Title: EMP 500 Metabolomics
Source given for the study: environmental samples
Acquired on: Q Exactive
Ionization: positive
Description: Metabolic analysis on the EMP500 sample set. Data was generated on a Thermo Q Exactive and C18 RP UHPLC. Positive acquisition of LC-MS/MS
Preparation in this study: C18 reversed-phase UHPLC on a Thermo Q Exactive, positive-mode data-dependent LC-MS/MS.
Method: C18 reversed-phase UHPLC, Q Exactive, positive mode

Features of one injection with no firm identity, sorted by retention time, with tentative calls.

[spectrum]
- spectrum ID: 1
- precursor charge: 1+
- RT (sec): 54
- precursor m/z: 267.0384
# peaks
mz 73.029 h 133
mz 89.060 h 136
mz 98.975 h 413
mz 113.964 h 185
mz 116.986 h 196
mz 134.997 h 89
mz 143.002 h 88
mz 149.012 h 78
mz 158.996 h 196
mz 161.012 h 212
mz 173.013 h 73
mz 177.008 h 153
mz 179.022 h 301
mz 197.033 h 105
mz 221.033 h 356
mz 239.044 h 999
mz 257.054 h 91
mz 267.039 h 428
Reads as metal adduct ion. (p = 0.75)

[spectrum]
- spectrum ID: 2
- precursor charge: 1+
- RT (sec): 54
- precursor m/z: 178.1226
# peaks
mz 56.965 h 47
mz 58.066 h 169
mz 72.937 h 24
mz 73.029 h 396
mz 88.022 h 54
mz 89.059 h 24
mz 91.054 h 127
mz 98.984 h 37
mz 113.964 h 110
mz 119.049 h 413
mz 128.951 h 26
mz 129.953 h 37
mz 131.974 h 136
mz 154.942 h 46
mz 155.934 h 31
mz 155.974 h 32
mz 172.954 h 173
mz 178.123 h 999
Ion formula C11H16NO+; adduct and structure open.

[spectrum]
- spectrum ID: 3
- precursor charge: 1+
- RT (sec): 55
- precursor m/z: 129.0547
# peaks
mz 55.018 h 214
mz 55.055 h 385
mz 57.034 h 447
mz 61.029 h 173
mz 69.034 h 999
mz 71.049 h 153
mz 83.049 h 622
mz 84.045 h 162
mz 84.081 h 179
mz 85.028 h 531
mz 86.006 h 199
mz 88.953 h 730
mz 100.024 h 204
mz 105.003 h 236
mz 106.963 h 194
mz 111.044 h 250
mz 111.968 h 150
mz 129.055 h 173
Precursor loses H2O to 111.044, CH2O2 to 83.049, C2H4O2 to 69.034, C2H2O3 to 55.055. Low-mass fragments fit 111.044 C6H7O2+, 85.028 C4H5O2+, 84.045 C4H6NO+, 83.049 C5H7O+, 71.049 C4H7O+, 69.034 C4H5O+, 61.029 C2H5O2+, 57.034 C3H5O+, 55.055 C4H7+, 55.018 C3H3O+. Formula: undetermined. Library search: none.

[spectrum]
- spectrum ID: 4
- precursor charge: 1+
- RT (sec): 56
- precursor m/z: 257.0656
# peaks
mz 84.960 h 421
mz 85.029 h 140 label C4H5O2+ loss of C7H8O5
mz 89.060 h 519 label C4H9O2+ loss of C7H4O5
mz 90.063 h 80
mz 133.086 h 342
mz 139.039 h 271 label C7H7O3+ loss of C4H6O4
mz 149.987 h 63
mz 153.019 h 999 label C7H5O4+ loss of C4H8O3
mz 171.029 h 98 label C7H7O5+ loss of C4H6O2
mz 193.049 h 102 label C10H9O4+ loss of CH2O2 + H2O
mz 216.951 h 99
mz 221.046 h 66 label C11H9O5+ loss of 2 H2O
mz 232.929 h 238
mz 234.962 h 260
mz 239.046 h 89
mz 239.149 h 400
mz 250.938 h 139
mz 257.066 h 123 label C11H13O7+ precursor
Best ion formula, uncertain: C11H13O7+. (p = 0.51)

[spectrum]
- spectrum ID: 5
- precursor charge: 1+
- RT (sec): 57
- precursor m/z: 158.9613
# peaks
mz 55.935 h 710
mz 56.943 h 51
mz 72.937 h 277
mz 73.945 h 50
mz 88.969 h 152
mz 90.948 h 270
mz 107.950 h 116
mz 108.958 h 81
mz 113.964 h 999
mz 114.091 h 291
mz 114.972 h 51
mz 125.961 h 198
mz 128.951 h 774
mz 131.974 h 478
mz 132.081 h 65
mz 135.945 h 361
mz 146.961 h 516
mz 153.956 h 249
Reads as inorganic or metal-containing ion. (p = 0.80)

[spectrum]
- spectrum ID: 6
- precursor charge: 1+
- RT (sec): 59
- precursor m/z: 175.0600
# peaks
mz 55.055 h 150 label C4H7+ loss of C3H4O5
mz 57.034 h 147 label C3H5O+ loss of C4H6O4
mz 61.029 h 137 label C2H5O2+ loss of C5H6O3
mz 69.034 h 797 label C4H5O+ loss of C3H6O4
mz 71.049 h 112 label C4H7O+ loss of C3H4O4
mz 83.049 h 531 label C5H7O+ loss of C2H4O4
mz 85.029 h 298 label C4H5O2+ loss of C3H6O3
mz 87.044 h 493 label C4H7O2+ loss of C3H4O3
mz 92.900 h 277
mz 99.044 h 163 label C5H7O2+ loss of C2H4O3
mz 103.039 h 141 label C4H7O3+ loss of C3H4O2
mz 111.044 h 259 label C6H7O2+ loss of CH2O2 + H2O
mz 129.055 h 196 label C6H9O3+ loss of CH2O2
mz 133.927 h 360
mz 147.065 h 375 label C6H11O4+ loss of CO
mz 148.097 h 116
mz 151.938 h 999
mz 175.059 h 110 label C7H11O5+ precursor
C7H11O5+; most likely C7H10O5 as [M+H]+. No structure assigned. (p = 0.72).
Ranked candidates: 0.41 O=COC1COC2C(O)COC12 as [M+H]+; 0.06 [2-(3,4-dihydroxyoxolan-2-yl)-2-hydroxyethyl] formate, O=COCC(O)C1OCC(O)C1O as [M+H-H2O]+; 0.06 3,5,10,11-tetraoxatricyclo[6.2.1.02,6]undecan-7-ol, OC1C2COC(O2)C2OCOC12 as [M+H]+; 0.47 something else

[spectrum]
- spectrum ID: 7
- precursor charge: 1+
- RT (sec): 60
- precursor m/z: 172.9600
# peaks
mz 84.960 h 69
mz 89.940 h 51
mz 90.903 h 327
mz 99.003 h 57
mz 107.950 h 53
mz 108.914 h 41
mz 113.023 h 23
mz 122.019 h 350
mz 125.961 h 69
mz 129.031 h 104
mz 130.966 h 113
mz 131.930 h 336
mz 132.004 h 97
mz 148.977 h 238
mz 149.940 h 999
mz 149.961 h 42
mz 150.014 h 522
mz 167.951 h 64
Reads as inorganic or metal-containing ion. (p = 0.80)

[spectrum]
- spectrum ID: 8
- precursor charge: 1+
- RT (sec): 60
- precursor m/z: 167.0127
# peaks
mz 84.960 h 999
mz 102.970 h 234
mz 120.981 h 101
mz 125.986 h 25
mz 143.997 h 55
Reads as inorganic or metal-containing ion. (p = 0.80)
